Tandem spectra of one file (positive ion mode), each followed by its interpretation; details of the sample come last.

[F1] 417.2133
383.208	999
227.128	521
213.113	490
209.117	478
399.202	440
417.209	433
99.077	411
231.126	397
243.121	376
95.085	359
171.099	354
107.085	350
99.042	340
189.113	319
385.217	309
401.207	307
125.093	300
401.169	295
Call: Neutral losses: H2O to 399.202. Fragments with one fitting formula: 107.085 C8H11+, 95.085 C7H11+. Ranked ion formulas (unconfirmed): C21H29N4O5+ 0.22. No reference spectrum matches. tR 4.0 min.

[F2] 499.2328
261.109	999
497.230	140
497.298	115
262.115	114
467.257	102
479.339	96
497.274	82
195.101	81	C11H15O3+
159.116	81	C12H15+
133.083	79
463.307	78
465.298	77
480.332	74
151.109	73	C8H16NaO+
99.039	72
464.295	70
97.063	69	C4H10NaO+
203.106	66	C13H15O2+
Call: Tentative composition C26H36NaO8+. A better scan would help confirm this. Confidence 0.72. tR 4.3 min.

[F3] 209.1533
149.058	999
105.033	512	C7H5O+ (C6H16O lost)
193.122	305	C12H17O2+ (CH4 lost)
151.111	298	C10H15O+ (C3H6O lost)
95.048	253	C6H7O+ (C7H14O lost)
105.067	143
209.153	133	precursor
150.064	106
152.119	101
109.067	91
175.111	90	C12H15O+ (CH6O lost)
191.102	88
123.113	87
139.117	87
205.043	87
132.094	83
137.133	83
131.084	80	C10H11+ (C3H10O2 lost)
Call: The ion is C13H21O2+. Confidence 0.93. tR 4.5 min.
Possible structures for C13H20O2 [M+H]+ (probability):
0.23 CC(=O)C=CC12OC1(C)CCCC2(C)C
0.77 other

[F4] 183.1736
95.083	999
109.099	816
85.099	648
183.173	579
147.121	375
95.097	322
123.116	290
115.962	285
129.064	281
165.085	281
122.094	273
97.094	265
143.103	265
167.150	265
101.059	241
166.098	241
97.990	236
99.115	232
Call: Tentative composition C12H23O+. This spectrum alone may not be enough to confirm it. Much of the strong signal is not assigned to this ion. tR 6.4 min.

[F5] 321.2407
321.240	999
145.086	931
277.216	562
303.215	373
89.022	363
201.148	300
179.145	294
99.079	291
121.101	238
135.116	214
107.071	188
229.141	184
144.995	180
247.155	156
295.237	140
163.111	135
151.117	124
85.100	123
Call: Fragments with one fitting formula: 145.086 C7H13O3+, 135.116 C10H15+, 121.101 C9H13+, 85.100 C6H13+. Formula: undetermined. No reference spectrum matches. tR 7.3 min.

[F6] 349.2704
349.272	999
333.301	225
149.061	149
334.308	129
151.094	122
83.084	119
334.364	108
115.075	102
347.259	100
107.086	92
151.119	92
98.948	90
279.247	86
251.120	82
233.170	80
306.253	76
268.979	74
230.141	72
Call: Fragments with one fitting formula: 115.075 C6H11O2+, 107.086 C8H11+, 83.084 C6H11+. Formula: undetermined. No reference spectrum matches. tR 7.9 min.

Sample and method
Sample origin: Homo sapiens
Instrument: maXis
Study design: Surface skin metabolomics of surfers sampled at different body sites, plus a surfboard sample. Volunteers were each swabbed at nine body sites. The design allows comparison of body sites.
Preparation in this study: Swab samples analyzed by LC-MS on a C18 column in positive mode, maXis instrument.
Material: skin swab, nose
Method: C18 column, positive mode, maXis
Title: Surferbiome London
Accession: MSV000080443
